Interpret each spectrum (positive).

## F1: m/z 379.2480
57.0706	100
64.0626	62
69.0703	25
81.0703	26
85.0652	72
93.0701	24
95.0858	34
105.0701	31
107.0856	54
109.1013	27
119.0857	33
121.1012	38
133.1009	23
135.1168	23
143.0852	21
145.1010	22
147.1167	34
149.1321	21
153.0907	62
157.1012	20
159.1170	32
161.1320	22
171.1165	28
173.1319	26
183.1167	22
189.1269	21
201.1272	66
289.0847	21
By mass alone: 171.1165 C13H15+, 161.1320 C12H17+, 159.1170 C12H15+, 157.1012 C12H13+, 149.1321 C11H17+, 145.1010 C11H13+, 143.0852 C11H11+, 119.0857 C9H11+, 109.1013 C8H13+, 107.0856 C8H11+, 105.0701 C8H9+, 95.0858 C7H11+, 93.0701 C7H9+, 85.0652 C5H9O+, 81.0703 C6H9+, 69.0703 C5H9+. No confident formula. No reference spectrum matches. Eluted at 5.0 min.

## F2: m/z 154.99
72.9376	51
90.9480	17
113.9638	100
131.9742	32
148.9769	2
Reads as inorganic or metal-containing ion. Eluted at 5.0 min.

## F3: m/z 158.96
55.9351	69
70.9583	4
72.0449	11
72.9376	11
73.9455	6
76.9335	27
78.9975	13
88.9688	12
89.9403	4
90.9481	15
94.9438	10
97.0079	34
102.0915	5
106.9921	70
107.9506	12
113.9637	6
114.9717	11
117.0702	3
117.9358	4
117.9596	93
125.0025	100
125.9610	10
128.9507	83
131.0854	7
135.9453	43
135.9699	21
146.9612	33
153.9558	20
Probably not a sample metabolite as such: calcium adduct ion, CaC4H2NO2Na+. Eluted at 5.0 min.

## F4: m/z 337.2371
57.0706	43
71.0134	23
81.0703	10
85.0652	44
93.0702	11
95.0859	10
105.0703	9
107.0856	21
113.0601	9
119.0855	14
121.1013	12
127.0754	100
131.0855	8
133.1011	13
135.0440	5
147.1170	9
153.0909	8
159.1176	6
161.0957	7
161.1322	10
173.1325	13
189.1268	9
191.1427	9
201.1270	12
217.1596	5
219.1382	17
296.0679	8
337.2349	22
By mass alone: 173.1325 C13H17+, 161.1322 C12H17+, 131.0855 C10H11+, 127.0754 C7H11O2+, 119.0855 C9H11+, 113.0601 C6H9O2+, 107.0856 C8H11+, 105.0703 C8H9+, 95.0859 C7H11+, 93.0702 C7H9+, 85.0652 C5H9O+, 81.0703 C6H9+, 71.0134 C3H3O2+. No confident formula. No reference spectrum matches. Eluted at 5.0 min.

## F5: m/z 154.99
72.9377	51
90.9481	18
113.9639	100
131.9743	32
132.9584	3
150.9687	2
Reads as inorganic or metal-containing ion. Eluted at 5.0 min.

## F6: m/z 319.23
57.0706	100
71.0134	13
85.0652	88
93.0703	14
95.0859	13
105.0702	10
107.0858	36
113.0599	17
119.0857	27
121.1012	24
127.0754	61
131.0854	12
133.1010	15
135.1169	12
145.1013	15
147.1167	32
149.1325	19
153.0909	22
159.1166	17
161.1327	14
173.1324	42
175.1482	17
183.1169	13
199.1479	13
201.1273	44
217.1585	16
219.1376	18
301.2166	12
By mass alone: 119.0857 C9H11+, 113.0599 C6H9O2+, 107.0858 C8H11+, 105.0702 C8H9+, 95.0859 C7H11+, 93.0703 C7H9+, 85.0652 C5H9O+, 71.0134 C3H3O2+. No confident formula. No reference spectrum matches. Eluted at 5.0 min.

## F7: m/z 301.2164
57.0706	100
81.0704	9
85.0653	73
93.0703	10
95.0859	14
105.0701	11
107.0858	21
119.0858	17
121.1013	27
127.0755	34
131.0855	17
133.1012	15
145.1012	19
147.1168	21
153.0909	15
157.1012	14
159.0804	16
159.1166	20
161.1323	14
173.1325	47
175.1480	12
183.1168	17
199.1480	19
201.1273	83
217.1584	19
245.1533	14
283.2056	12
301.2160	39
By mass alone: 173.1325 C13H17+, 161.1323 C12H17+, 159.1166 C12H15+, 157.1012 C12H13+, 145.1012 C11H13+, 131.0855 C10H11+, 127.0755 C7H11O2+, 119.0858 C9H11+, 107.0858 C8H11+, 105.0701 C8H9+, 95.0859 C7H11+, 93.0703 C7H9+, 85.0653 C5H9O+, 81.0704 C6H9+. No confident formula. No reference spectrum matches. Eluted at 5.0 min.

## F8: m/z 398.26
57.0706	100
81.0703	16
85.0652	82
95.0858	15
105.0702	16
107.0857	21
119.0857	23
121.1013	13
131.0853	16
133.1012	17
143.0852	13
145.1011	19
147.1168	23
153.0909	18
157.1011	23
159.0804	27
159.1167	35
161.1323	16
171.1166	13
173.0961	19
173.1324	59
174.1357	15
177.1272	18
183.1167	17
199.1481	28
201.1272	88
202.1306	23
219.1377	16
By mass alone: 173.1324 C13H17+, 171.1166 C13H15+, 161.1323 C12H17+, 159.1167 C12H15+, 157.1011 C12H13+, 145.1011 C11H13+, 143.0852 C11H11+, 131.0853 C10H11+, 119.0857 C9H11+, 107.0857 C8H11+, 105.0702 C8H9+, 95.0858 C7H11+, 85.0652 C5H9O+, 81.0703 C6H9+. No confident formula. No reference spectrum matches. Eluted at 5.0 min.

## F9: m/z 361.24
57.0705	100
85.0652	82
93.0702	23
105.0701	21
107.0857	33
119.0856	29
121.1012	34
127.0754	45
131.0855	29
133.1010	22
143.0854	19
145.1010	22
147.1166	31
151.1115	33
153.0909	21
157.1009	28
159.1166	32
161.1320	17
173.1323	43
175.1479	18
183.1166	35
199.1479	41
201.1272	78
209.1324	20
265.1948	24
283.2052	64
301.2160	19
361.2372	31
By mass alone: 173.1323 C13H17+, 161.1320 C12H17+, 159.1166 C12H15+, 157.1009 C12H13+, 151.1115 C10H15O+, 145.1010 C11H13+, 143.0854 C11H11+, 131.0855 C10H11+, 127.0754 C7H11O2+, 119.0856 C9H11+, 107.0857 C8H11+, 105.0701 C8H9+, 93.0702 C7H9+, 85.0652 C5H9O+. No confident formula. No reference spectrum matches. Eluted at 5.0 min.

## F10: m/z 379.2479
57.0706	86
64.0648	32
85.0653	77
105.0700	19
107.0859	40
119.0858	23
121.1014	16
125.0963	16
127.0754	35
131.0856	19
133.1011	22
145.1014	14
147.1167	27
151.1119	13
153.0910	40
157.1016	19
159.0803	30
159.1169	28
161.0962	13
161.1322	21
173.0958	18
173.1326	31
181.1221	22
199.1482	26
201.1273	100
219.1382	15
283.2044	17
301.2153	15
By mass alone: 173.1326 C13H17+, 161.1322 C12H17+, 159.1169 C12H15+, 157.1016 C12H13+, 151.1119 C10H15O+, 145.1014 C11H13+, 131.0856 C10H11+, 127.0754 C7H11O2+, 125.0963 C8H13O+, 119.0858 C9H11+, 107.0859 C8H11+, 105.0700 C8H9+, 85.0653 C5H9O+. No confident formula. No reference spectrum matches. Eluted at 5.1 min.

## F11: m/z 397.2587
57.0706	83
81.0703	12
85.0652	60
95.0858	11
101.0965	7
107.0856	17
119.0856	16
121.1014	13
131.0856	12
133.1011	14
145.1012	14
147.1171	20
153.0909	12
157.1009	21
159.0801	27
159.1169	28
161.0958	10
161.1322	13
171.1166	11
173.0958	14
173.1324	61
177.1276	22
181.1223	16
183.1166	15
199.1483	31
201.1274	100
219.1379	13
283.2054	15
By mass alone: 173.1324 C13H17+, 171.1166 C13H15+, 161.1322 C12H17+, 159.1169 C12H15+, 157.1009 C12H13+, 145.1012 C11H13+, 131.0856 C10H11+, 119.0856 C9H11+, 107.0856 C8H11+, 101.0965 C6H13O+, 95.0858 C7H11+, 85.0652 C5H9O+, 81.0703 C6H9+. No confident formula. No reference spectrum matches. Eluted at 5.1 min.

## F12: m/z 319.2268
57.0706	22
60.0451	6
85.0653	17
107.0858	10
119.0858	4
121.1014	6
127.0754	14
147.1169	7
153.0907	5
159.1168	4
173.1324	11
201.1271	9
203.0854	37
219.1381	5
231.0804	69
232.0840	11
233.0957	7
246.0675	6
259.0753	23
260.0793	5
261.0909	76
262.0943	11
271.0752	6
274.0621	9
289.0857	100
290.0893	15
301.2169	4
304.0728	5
By mass alone: 173.1324 C13H17+, 127.0754 C7H11O2+, 107.0858 C8H11+, 85.0653 C5H9O+. No confident formula. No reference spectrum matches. Eluted at 5.1 min.

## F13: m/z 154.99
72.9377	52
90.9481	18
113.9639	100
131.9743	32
Reads as inorganic or metal-containing ion. Eluted at 5.1 min.

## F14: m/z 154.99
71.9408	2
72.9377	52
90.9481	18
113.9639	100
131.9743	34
Reads as inorganic or metal-containing ion. Eluted at 5.1 min.

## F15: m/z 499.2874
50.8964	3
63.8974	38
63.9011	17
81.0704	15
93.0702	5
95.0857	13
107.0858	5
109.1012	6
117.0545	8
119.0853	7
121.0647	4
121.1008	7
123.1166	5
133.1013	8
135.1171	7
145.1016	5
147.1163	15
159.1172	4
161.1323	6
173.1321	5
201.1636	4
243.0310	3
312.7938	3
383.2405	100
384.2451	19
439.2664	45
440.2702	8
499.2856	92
By mass alone: 161.1323 C12H17+, 145.1016 C11H13+, 119.0853 C9H11+, 117.0545 C5H9O3+, 109.1012 C8H13+, 107.0858 C8H11+, 95.0857 C7H11+, 81.0704 C6H9+. No confident formula. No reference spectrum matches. Eluted at 5.2 min.

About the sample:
Organism or sample type: Euphorbiaceae
Acquired on: Q-Exactive Plus
Preparation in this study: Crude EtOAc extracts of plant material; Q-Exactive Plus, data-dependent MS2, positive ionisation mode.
Method: Q-Exactive Plus, ddMS2, positive mode
Extract: ethyl acetate
Material: plant crude extract
Setting: New Caledonia
Dataset: New Caledonian Euphorbiaceae part1
Tags: euphorbiaceae, new-caledonia
